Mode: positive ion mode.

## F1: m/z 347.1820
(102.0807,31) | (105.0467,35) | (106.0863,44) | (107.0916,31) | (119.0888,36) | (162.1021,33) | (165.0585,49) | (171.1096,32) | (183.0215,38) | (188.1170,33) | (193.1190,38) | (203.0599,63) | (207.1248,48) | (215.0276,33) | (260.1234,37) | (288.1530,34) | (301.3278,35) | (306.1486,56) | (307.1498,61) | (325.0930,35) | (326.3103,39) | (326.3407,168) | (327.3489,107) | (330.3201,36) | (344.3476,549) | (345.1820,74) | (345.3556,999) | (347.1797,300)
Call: Best ion formula, uncertain: C18H28NaO5+. This ion alone may not settle the call. Some main peaks are unassigned, so the spectrum may be mixed. Retention 345 s.

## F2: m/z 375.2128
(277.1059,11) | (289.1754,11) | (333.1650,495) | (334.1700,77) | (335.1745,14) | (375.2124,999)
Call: Neutral losses: C3H6 to 333.1650. Candidate ion formulas, none certain: C17H31N2O7+ 0.22. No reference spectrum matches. Retention 375 s.

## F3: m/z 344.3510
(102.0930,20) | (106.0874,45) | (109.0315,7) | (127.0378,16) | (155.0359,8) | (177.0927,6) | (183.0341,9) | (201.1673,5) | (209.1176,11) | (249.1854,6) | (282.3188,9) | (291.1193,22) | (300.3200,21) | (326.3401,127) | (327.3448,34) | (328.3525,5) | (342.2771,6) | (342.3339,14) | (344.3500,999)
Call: Neutral losses: H2O to 326.3401. Candidate ion formulas, none certain: C21H46NO2+ 0.78. Top candidate: [M+H]+ of C21H45NO2. Assuming C21H46NO2+: peaks explained: 326.3401 C21H44NO+, 106.0874 C4H12NO2+. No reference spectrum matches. Retention 348 s.

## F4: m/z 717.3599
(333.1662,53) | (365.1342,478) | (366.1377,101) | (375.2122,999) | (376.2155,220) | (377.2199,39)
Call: Candidate ion formulas, none certain: C40H54NaO10+ 0.12. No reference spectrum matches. Retention 375 s.

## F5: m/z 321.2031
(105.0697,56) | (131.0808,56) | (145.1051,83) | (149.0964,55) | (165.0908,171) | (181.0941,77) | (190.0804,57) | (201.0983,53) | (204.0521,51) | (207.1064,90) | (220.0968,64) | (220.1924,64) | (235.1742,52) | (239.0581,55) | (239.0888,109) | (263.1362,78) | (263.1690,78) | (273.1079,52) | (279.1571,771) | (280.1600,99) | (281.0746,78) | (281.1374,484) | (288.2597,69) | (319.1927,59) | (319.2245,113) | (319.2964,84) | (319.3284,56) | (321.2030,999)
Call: Neutral losses: C3H6 to 279.1571. Fragments with one fitting formula: 105.0697 C8H9+. No formula scored well. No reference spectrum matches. Retention 344 s.

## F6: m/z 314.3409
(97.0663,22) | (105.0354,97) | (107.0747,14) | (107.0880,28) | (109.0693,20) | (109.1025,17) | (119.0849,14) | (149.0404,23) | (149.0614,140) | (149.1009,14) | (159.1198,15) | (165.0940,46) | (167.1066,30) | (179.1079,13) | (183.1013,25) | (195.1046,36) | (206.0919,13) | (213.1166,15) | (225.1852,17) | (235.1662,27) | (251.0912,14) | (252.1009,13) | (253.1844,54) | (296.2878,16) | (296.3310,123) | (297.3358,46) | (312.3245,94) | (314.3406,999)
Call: Best ion formula, uncertain: C20H44NO+. Retention 370 s.

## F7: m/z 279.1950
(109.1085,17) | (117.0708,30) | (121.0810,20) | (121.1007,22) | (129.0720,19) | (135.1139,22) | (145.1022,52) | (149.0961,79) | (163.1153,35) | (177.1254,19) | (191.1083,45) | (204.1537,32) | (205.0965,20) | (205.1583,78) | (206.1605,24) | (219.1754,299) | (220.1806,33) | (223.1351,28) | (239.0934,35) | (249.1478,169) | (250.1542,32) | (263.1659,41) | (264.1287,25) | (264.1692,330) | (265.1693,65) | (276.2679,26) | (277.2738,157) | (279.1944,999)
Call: Best ion formula, uncertain: C17H27O3+. Retention 352 s.
Assigned peaks: m/z 279.1944 precursor; m/z 263.1659 C16H23O3+ loss of CH4; m/z 249.1478 C15H21O3+ loss of C2H6; m/z 219.1754 C15H23O+ loss of C2H4O2; m/z 205.1583 C14H21O+ loss of C3H6O2; m/z 149.0961 C10H13O+; m/z 145.1022 C11H13+; m/z 121.1007 C9H13+; m/z 117.0708 C9H9+

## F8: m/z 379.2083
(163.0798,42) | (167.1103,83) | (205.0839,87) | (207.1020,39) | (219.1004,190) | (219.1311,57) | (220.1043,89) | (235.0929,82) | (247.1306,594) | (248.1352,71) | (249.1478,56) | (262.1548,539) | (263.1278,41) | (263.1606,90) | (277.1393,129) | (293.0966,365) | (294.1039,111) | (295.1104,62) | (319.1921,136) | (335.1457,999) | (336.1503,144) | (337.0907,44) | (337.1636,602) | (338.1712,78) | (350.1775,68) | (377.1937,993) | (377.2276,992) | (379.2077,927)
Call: Best ion formula, uncertain: C19H32NaO6+. This spectrum alone may not be enough to confirm it. Retention 360 s.
Assigned peaks: m/z 379.2077 precursor; m/z 337.1636 C16H26NaO6+ loss of C3H6; m/z 335.1457 C16H24NaO6+ loss of C3H8; m/z 319.1921 C19H27O4+ loss of H5NaO2; m/z 293.0966 C13H18NaO6+ loss of C6H14; m/z 277.1393 C14H22NaO4+; m/z 247.1306 C13H20NaO3+; m/z 235.0929 C11H16NaO4+; m/z 219.1004 C11H16NaO3+

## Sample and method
Source given for the study: animalia
Instrument: maXis
Preparation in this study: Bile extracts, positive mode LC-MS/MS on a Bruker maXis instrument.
Method: positive mode LC-MS/MS, maXis
Material: bile
Study: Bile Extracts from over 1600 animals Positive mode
